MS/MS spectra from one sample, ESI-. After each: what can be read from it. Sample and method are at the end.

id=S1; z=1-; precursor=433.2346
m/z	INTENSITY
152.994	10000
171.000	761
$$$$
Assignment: Tentative composition C21H38O7P-. Some main peaks are unassigned, so the spectrum may be mixed. RT 1899 s. Energy setting: 35.

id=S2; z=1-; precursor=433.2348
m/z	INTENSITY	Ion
152.960	10000	C2H2O6P-
170.971	801	C2H4O7P-
$$$$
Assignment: A weak lead: LPA 18:2, C21H39O7P, [M-H]-. A better scan would help confirm this. Estimated probability 0.67. RT 1888 s. Energy setting: 35.

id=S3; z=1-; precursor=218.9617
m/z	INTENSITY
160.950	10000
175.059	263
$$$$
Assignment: Tentative composition C8H5Cl2O3-. A better scan would help confirm this. Some main peaks are unassigned, so the spectrum may be mixed. RT 1887 s. Energy setting: 35.

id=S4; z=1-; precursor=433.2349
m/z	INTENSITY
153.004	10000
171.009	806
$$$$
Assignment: Tentative composition C21H38O7P-. A better scan would help confirm this. RT 1892 s. Energy setting: 35.

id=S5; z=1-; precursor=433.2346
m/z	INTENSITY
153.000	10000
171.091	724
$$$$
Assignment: Tentative composition C21H38O7P-. A better scan would help confirm this. Some main peaks are unassigned, so the spectrum may be mixed. RT 1895 s. Energy setting: 35.

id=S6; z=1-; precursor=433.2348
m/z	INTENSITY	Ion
152.991	10000
170.969	769	C2H4O7P-
$$$$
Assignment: Likely the lipid LPA 18:2 (C21H39O7P, [M-H]-). Estimated probability 0.72. RT 1902 s. Energy setting: 35.

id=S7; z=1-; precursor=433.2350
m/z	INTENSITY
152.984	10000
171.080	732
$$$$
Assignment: Tentative composition C21H38O7P-. A better scan would help confirm this. RT 1883 s. Energy setting: 35.

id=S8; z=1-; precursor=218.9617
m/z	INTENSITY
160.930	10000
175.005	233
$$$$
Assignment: Composition C8H5Cl2O3-; not identified further. A better scan would help confirm this. Some main peaks are unassigned, so the spectrum may be mixed. RT 1885 s. Energy setting: 35.

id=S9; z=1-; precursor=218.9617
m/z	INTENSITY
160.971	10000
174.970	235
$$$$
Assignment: Tentative composition C8H5Cl2O3-. Some main peaks are unassigned, so the spectrum may be mixed. RT 1899 s. Energy setting: 35.

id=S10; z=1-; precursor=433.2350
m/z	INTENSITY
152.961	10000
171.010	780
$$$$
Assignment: Tentative composition C21H38O7P-. A better scan would help confirm this. Some main peaks are unassigned, so the spectrum may be mixed. RT 1885 s. Energy setting: 35.

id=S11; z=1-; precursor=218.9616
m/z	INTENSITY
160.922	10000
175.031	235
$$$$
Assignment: Tentative composition C8H5Cl2O3-. A better scan would help confirm this. Some main peaks are unassigned, so the spectrum may be mixed. RT 1894 s. Energy setting: 35.

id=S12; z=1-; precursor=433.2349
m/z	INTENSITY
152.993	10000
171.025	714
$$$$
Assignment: Tentative composition C21H38O7P-. A better scan would help confirm this. Some main peaks are unassigned, so the spectrum may be mixed. RT 1890 s. Energy setting: 35.

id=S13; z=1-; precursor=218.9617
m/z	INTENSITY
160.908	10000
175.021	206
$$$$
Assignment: Tentative composition C8H5Cl2O3-. Some main peaks are unassigned, so the spectrum may be mixed. RT 1889 s. Energy setting: 35.

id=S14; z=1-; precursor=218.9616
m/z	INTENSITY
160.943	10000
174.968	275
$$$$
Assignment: Tentative composition C8H5Cl2O3-. A better scan would help confirm this. Some main peaks are unassigned, so the spectrum may be mixed. RT 1896 s. Energy setting: 35.

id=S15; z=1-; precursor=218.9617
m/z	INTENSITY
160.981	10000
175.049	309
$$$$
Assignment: Tentative composition C8H5Cl2O3-. A better scan would help confirm this. Some main peaks are unassigned, so the spectrum may be mixed. RT 1890 s. Energy setting: 35.

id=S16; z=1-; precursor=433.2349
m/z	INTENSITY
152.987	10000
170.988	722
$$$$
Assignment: Tentative composition C21H38O7P-. A better scan would help confirm this. Some main peaks are unassigned, so the spectrum may be mixed. RT 1887 s. Energy setting: 35.

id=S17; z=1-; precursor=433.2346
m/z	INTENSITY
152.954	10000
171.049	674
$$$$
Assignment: Tentative composition C21H38O7P-. A better scan would help confirm this. Some main peaks are unassigned, so the spectrum may be mixed. RT 1893 s. Energy setting: 35.

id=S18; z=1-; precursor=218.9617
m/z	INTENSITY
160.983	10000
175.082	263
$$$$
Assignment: Tentative composition C8H5Cl2O3-. A better scan would help confirm this. Some main peaks are unassigned, so the spectrum may be mixed. RT 1897 s. Energy setting: 35.

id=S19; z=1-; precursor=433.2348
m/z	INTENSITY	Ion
152.996	10000	C3H6O5P-
170.976	803
$$$$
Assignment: A weak lead: LPA 18:2, C21H39O7P, [M-H]-. A better scan would help confirm this. Estimated probability 0.67. RT 1897 s. Energy setting: 35.

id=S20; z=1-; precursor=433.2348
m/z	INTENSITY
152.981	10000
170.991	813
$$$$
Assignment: Tentative composition C21H38O7P-. A better scan would help confirm this. Some main peaks are unassigned, so the spectrum may be mixed. RT 1900 s. Energy setting: 35.

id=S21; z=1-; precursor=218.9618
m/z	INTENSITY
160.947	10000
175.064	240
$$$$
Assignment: Composition C8H5Cl2O3-; not identified further. A better scan would help confirm this. Some main peaks are unassigned, so the spectrum may be mixed. RT 1892 s. Energy setting: 35.

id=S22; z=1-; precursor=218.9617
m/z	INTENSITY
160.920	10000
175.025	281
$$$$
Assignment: Tentative composition C8H5Cl2O3-. Some main peaks are unassigned, so the spectrum may be mixed. RT 1901 s. Energy setting: 35.

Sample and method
Listed for the study as a whole: Jatropha curcas, blank sample
Instrument: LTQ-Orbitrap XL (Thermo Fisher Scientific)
Sample: tissue: fruit; dev stage: stage 3; organism: Jatropha curcas; isolate: KDRI2022_SE15_JC0003
Study: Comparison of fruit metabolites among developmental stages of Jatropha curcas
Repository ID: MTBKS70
